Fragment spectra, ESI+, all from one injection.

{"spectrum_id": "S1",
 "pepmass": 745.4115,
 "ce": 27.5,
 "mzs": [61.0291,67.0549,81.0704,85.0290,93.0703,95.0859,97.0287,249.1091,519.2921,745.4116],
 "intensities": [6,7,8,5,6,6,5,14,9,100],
 "ann": ["C2H5O2+","C5H7+","C6H9+","C4H5O2+","C7H9+","C7H11+","C5H5O2+","C12H18NaO4+","C27H44NaO8+","precursor"]}
-> Likely formula C39H62O12 ([M+Na]+, ion C39H62NaO12+). (p = 0.77).

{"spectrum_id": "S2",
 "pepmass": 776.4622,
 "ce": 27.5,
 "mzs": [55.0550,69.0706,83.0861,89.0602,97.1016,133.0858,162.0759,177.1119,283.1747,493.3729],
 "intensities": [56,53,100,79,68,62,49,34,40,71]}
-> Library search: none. No formula scored well. By mass alone: 133.0858 C6H13O3+, 97.1016 C7H13+, 89.0602 C4H9O2+, 83.0861 C6H11+, 69.0706 C5H9+.

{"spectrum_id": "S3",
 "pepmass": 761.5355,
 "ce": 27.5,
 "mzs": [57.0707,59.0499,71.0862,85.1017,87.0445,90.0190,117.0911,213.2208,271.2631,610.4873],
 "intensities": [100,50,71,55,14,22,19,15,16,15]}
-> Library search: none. No formula scored well. By mass alone: 117.0911 C6H13O2+, 87.0445 C4H7O2+, 85.1017 C6H13+, 71.0862 C5H11+.

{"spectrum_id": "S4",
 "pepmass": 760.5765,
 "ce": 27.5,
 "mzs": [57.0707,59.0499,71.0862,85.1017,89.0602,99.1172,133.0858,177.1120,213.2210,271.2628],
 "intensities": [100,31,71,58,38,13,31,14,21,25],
 "ann": ["C4H9+","C3H7O+","C5H11+","C6H13+","C4H9O2+","C7H15+","C6H13O3+","C8H17O4+","C14H29O+","C17H35O2+"]}
-> Likely formula C38H78O13 ([M+NH4]+, ion C38H82NO13+). (p = 0.76).
Structure candidates for C38H78O13 [M+NH4]+, most likely first: CCCCCCCCCCOCC(C)OCC(C)OCC(C)OCC(C)OCCOCCOCCOCCOCCOCCOCCOCCO (in silico) 0.21 | not listed 0.79

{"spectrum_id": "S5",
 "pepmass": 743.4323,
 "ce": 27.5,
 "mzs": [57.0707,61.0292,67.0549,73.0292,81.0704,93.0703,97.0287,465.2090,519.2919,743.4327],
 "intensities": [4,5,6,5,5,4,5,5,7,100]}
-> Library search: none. No formula scored well. By mass alone: 97.0287 C5H5O2+, 93.0703 C7H9+, 81.0704 C6H9+, 67.0549 C5H7+.

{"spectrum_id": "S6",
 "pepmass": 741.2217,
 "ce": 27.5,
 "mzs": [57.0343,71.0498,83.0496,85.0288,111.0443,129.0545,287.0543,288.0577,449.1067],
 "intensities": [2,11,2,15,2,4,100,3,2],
 "ann": ["","C4H7O+","","C4H5O2+","","","C15H11O6+","",""]}
-> Tentatively CC1OC(Oc2c(-c3ccc(O)cc3)oc3cc(OC4OC(CO)C(O)C(O)C4OC4OC(C)C(O)C(O)C4O)cc(O)c3c2=O)C(O)C(O)C1O or a related isomer (C33H40O19, [M+H]+). Likely class: Flavonoids. (p = 0.53).
Structure candidates for C33H40O19 [M+H]+, most likely first: Kaempferol-3-Glucoside-2''-Rhamnoside-7-Rhamnoside, CC1OC(Oc2cc(O)c3c(=O)c(OC4OC(CO)C(O)C(O)C4OC4OC(C)C(O)C(O)C4O)c(-c4ccc(O)cc4)oc3c2)C(O)C(O)C1O 0.16 | CC1OC(Oc2cc(O)c3c(=O)c(OC4OC(C)C(O)C(O)C4OC4OC(CO)C(O)C(O)C4O)c(-c4ccc(O)cc4)oc3c2)C(O)C(O)C1O 0.10 | CC1OC(Oc2c(-c3ccc(O)cc3)oc3cc(OC4OC(CO)C(O)C(O)C4OC4OC(C)C(O)C(O)C4O)cc(O)c3c2=O)C(O)C(O)C1O 0.09 | CC1OC(Oc2cc(O)c3c(=O)c(OC4OC(C)C(OC5OC(CO)C(O)C(O)C5O)C(O)C4O)c(-c4ccc(O)cc4)oc3c2)C(O)C(O)C1O 0.08 | not listed 0.57

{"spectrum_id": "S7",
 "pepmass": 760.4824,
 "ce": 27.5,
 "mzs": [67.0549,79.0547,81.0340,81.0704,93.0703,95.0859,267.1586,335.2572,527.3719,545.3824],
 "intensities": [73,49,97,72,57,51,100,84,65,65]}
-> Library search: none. No formula scored well. By mass alone: 95.0859 C7H11+, 93.0703 C7H9+, 81.0704 C6H9+, 81.0340 C5H5O+, 79.0547 C6H7+, 67.0549 C5H7+.

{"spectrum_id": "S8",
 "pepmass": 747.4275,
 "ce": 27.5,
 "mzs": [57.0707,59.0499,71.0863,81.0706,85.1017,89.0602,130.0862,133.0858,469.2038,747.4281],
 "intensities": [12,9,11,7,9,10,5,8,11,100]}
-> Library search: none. No formula scored well. By mass alone: 133.0858 C6H13O3+, 130.0862 C6H12NO2+, 89.0602 C4H9O2+, 85.1017 C6H13+, 81.0706 C6H9+.

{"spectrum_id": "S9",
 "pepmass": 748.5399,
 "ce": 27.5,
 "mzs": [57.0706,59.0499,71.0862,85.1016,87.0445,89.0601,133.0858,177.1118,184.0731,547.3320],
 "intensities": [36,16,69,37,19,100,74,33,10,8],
 "ann": ["C4H9+","C3H7O+","C5H11+","C6H13+","C4H7O2+","C4H9O2+","C6H13O3+","C8H17O4+","C9H12O4+•","C24H51O13+"]}
-> Tentatively CCCCCCCCCCOCCOCCOCCOCCOCCOCCOCCOCCOCCOCCOCCOCCOCCO or a related isomer (C36H74O14, [M+NH4]+). Likely class: Organooxygen compounds. (p = 0.58).
Structure candidates for C36H74O14 [M+NH4]+, most likely first: CCCCCCCCCCOCCOCCOCCOCCOCCOCCOCCOCCOCCOCCOCCOCCOCCO 0.58 | not listed 0.42

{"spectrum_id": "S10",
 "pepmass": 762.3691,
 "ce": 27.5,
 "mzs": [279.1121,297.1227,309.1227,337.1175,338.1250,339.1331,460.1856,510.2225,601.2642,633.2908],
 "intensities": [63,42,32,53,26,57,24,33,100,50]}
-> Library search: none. No formula scored well.

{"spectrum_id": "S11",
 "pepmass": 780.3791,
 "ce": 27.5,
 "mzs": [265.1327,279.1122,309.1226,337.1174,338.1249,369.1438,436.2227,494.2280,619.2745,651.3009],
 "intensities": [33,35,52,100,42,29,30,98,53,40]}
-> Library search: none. No formula scored well.

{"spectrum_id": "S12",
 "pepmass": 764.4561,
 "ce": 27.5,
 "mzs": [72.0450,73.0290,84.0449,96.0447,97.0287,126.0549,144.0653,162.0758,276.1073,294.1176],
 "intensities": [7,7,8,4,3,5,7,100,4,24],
 "ann": ["","C3H5O2+","","","","","","C6H12NO4+","","C11H20NO8+"]}
-> Ion formula probably C41H66NO12+. (p = 0.57).

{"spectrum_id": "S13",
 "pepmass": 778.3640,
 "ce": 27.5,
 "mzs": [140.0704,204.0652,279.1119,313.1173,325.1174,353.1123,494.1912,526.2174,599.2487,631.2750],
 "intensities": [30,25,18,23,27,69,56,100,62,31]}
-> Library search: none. No formula scored well.

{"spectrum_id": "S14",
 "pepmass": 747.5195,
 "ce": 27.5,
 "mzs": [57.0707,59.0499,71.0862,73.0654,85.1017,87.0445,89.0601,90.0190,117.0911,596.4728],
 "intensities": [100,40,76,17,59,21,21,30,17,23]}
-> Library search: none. No formula scored well. By mass alone: 117.0911 C6H13O2+, 89.0601 C4H9O2+, 87.0445 C4H7O2+, 85.1017 C6H13+, 73.0654 C4H9O+, 71.0862 C5H11+.

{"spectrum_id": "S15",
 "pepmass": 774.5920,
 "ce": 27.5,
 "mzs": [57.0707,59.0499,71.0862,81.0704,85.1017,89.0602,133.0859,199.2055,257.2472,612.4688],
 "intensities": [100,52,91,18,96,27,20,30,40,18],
 "ann": ["C4H9+","C3H7O+","C5H11+","C6H9+","C6H13+","C4H9O2+","C6H13O3+","C13H27O+","C16H33O2+","C31H66NO10+ (C8H18O3 lost)"]}
-> Likely formula C39H80O13 ([M+NH4]+, ion C39H84NO13+). (p = 0.74).
Structure candidates for C39H80O13 [M+NH4]+, most likely first: CCCCCCCCCCOCC(C)OCC(C)OCC(C)OCC(C)OCC(C)OCCOCCOCCOCCOCCOCCOCCO (in silico) 0.21 | not listed 0.79

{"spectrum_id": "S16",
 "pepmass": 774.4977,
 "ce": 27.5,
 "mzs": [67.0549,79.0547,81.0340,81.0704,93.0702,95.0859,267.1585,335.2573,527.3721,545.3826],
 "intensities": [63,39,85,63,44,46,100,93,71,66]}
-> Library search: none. No formula scored well. By mass alone: 95.0859 C7H11+, 93.0702 C7H9+, 81.0704 C6H9+, 81.0340 C5H5O+, 79.0547 C6H7+, 67.0549 C5H7+.

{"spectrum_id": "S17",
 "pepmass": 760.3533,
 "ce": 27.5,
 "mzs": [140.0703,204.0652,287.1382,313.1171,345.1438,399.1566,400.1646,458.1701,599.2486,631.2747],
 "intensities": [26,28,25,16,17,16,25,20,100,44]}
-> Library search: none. No formula scored well.

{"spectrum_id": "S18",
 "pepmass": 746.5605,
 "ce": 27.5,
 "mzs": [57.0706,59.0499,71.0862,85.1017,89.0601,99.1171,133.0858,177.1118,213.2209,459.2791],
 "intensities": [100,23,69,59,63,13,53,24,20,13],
 "ann": ["C4H9+","C3H7O+","C5H11+","C6H13+","C4H9O2+","C7H15+","C6H13O3+","C8H17O4+","C14H29O+","C20H43O11+"]}
-> Likely formula C37H76O13 ([M+NH4]+, ion C37H80NO13+). (p = 0.80).
Structure candidates for C37H76O13 [M+NH4]+, most likely first: CCCCCCCCCCOCC(C)OCC(C)OCC(C)OCCOCCOCCOCCOCCOCCOCCOCCOCCO (in silico) 0.18 | not listed 0.82

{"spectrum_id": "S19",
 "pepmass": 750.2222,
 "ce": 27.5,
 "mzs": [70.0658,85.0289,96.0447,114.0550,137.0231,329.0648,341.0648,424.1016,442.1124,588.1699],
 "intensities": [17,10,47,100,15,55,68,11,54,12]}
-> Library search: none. Tentative formulas, best first: C34H40NO18+ (91% of fragment height). Under C34H40NO18+: fragment formulas: 442.1124 C22H20NO9+, 424.1016 C22H18NO8+, 341.0648 C18H13O7+, 329.0648 C17H13O7+, 137.0231 C7H5O3+, 85.0289 C4H5O2+. Losses from the precursor: C6H10O5 to 588.1699.

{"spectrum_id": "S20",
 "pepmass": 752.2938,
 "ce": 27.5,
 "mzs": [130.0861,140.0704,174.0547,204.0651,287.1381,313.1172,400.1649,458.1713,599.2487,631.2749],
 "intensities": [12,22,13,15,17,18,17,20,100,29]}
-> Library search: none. No formula scored well. By mass alone: 130.0861 C6H12NO2+.

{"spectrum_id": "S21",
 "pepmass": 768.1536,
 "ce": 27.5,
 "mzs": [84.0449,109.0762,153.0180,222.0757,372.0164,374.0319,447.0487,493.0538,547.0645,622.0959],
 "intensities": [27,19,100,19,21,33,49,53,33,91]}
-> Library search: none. No formula scored well. Losses from the precursor: C6H10O4 to 622.0959. By mass alone: 109.0762 C6H9N2+, 84.0449 C4H6NO+.

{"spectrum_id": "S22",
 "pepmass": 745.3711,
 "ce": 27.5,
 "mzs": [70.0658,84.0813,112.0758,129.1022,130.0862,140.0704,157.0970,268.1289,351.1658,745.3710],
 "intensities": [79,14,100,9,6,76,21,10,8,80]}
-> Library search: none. No formula scored well. By mass alone: 157.0970 C7H13N2O2+, 140.0704 C7H10NO2+, 130.0862 C6H12NO2+, 129.1022 C6H13N2O+, 112.0758 C6H10NO+, 84.0813 C5H10N+, 70.0658 C4H8N+.

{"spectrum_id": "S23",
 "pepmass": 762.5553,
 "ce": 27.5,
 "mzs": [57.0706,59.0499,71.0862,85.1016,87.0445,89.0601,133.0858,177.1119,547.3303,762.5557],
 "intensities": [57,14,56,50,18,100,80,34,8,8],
 "ann": ["C4H9+","C3H7O+","C5H11+","C6H13+","C4H7O2+","C4H9O2+","C6H13O3+","C8H17O4+","","precursor"]}
-> Likely formula C37H76O14 ([M+NH4]+, ion C37H80NO14+). Likely class: Organooxygen compounds. (p = 0.87).
Structure candidates for C37H76O14 [M+NH4]+, most likely first: CCCCCCCCCCCOCCOCCOCCOCCOCCOCCOCCOCCOCCOCCOCCOCCOCCO 0.46 | not listed 0.54

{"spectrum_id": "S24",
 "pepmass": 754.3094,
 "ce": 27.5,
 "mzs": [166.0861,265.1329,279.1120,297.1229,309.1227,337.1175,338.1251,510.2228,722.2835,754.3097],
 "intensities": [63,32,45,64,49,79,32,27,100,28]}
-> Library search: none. No formula scored well. Losses from the precursor: CH4O to 722.2835.

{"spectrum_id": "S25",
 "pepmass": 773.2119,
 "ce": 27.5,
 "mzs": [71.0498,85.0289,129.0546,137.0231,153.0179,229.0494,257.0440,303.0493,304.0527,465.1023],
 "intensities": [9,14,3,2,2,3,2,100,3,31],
 "ann": ["C4H7O+","C4H5O2+","","","","","","C15H11O7+","","C21H21O12+"]}
-> Likely formula C33H40O21 ([M+H]+, ion C33H41O21+). Likely class: Flavonoids. (p = 1.00).
Structure candidates for C33H40O21 [M+H]+, most likely first: CC1OC(OC2C(Oc3c(-c4ccc(O)c(O)c4)oc4cc(OC5OC(CO)C(O)C(O)C5O)cc(O)c4c3=O)OC(CO)C(O)C2O)C(O)C(O)C1O 0.08 | CC1OC(OCC2OC(Oc3c(-c4ccc(O)cc4)oc4cc(O)c(OC5OC(CO)C(O)C(O)C5O)c(O)c4c3=O)C(O)C(O)C2O)C(O)C(O)C1O 0.04 | CC1OC(OCC2OC(Oc3cc(O)c4c(=O)c(OC5OC(CO)C(O)C(O)C5O)c(-c5ccc(O)c(O)c5)oc4c3)C(O)C(O)C2O)C(O)C(O)C1O 0.03 | not listed 0.85

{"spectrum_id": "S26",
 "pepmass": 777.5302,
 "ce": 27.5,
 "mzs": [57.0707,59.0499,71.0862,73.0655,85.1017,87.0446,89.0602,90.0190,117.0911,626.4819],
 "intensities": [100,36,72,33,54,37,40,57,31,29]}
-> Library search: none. No formula scored well. By mass alone: 117.0911 C6H13O2+, 89.0602 C4H9O2+, 87.0446 C4H7O2+, 85.1017 C6H13+, 73.0655 C4H9O+, 71.0862 C5H11+.

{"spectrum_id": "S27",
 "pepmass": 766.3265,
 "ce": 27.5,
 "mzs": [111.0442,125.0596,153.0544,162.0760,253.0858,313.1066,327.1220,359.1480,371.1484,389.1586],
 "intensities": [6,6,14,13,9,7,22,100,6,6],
 "ann": ["C6H7O2+","C7H9O2+","C8H9O3+","C6H12NO4+","C16H13O3+","C18H17O5+","C19H19O5+","C20H23O6+","C21H23O6+","C21H25O7+"]}
-> Likely formula C37H48O16 ([M+NH4]+, ion C37H52NO16+). Likely class: 2-arylbenzofuran flavonoids. (p = 0.88).

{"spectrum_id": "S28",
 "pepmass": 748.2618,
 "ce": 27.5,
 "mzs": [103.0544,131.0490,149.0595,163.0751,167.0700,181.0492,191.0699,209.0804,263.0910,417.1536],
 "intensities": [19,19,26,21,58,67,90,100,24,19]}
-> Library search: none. Tentative formulas, best first: C36H46NO14S+ (96% of fragment height). By mass alone: 103.0544 C8H7+.

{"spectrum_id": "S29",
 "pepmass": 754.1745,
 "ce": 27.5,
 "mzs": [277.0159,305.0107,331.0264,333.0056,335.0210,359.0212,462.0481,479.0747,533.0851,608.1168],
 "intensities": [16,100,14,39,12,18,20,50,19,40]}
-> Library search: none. No formula scored well. Losses from the precursor: C6H10O4 to 608.1168.

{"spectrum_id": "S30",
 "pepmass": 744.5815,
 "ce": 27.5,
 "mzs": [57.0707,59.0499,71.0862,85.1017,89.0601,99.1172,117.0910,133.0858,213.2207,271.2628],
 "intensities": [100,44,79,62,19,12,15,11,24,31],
 "ann": ["C4H9+","C3H7O+","C5H11+","C6H13+","C4H9O2+","C7H15+","C6H13O2+","C6H13O3+","C14H29O+","C17H35O2+"]}
-> Likely formula C38H78O12 ([M+NH4]+, ion C38H82NO12+). Likely class: Organooxygen compounds. (p = 0.85).
Structure candidates for C38H78O12 [M+NH4]+, most likely first: CCCCCCCCCCCCOCC(C)OCC(C)OCC(C)OCC(C)OCCOCCOCCOCCOCCOCCOCCO (in silico) 0.15 | not listed 0.85

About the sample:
Source given for the study: Pithecellobium dulce
Mass spectrometer: Q Exactive
Project: Reference metabolome of Pithecellobium dulce, several tissues, redundant spectra removed
